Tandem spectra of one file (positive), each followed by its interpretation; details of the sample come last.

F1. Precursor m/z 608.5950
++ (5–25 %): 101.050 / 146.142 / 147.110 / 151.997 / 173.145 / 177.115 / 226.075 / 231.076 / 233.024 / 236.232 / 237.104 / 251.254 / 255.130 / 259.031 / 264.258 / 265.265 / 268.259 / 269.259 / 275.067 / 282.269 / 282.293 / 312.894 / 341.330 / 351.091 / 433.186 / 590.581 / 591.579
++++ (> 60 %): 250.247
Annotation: Ion formula probably C39H78NO3+. Much of the strong signal is not assigned to this ion. tR 11.4 min.

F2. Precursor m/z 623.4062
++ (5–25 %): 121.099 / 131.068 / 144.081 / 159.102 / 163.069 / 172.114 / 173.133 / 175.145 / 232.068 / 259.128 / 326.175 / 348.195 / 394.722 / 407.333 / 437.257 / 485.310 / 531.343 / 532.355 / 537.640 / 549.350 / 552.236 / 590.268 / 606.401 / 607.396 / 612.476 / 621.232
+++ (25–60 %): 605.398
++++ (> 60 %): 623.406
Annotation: Precursor loses H2O to 605.398. Low-mass fragments fit 173.133 C13H17+, 144.081 C10H10N+. tR 7.4 min.

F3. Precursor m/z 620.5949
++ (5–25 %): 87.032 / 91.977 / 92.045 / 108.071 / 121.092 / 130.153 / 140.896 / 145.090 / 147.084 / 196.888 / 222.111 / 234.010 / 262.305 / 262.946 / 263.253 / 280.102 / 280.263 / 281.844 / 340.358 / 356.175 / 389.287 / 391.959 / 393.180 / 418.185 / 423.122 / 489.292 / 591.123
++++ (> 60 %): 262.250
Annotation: Ion formula probably C40H78NO3+. Much of the strong signal is not assigned to this ion. tR 11.4 min.

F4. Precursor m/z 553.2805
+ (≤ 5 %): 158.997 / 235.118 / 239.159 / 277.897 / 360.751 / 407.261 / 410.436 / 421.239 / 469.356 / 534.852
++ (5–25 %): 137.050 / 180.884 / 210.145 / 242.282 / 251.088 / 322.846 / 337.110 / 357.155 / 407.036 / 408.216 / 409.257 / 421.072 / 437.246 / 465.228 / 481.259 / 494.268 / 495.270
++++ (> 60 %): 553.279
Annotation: Precursor loses C5H8O4 to 421.239. tR 6.1 min.

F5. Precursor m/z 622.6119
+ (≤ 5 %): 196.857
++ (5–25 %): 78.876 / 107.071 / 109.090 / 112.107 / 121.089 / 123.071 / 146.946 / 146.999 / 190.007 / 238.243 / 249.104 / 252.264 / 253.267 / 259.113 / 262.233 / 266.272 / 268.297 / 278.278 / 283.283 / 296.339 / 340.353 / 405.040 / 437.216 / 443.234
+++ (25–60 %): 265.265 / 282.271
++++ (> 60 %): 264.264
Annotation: Ion formula probably C40H80NO3+. Much of the strong signal is not assigned to this ion. tR 12.9 min.

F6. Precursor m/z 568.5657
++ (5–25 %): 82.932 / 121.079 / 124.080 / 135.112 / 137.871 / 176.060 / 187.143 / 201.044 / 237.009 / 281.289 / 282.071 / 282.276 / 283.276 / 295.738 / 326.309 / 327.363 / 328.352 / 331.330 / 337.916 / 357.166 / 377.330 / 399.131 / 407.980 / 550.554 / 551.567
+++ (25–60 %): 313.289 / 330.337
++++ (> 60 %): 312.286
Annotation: Ion formula probably C36H74NO3+. Much of the strong signal is not assigned to this ion. tR 10.4 min.

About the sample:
Sample origin: Porites
Acquired on: maXis
Study design: Coral (Porites) samples were collected to allow 3D visualization of the coral metabolome.
Material: coral tissue
Data set: 3D Coral Metabolomics
Keywords: coral
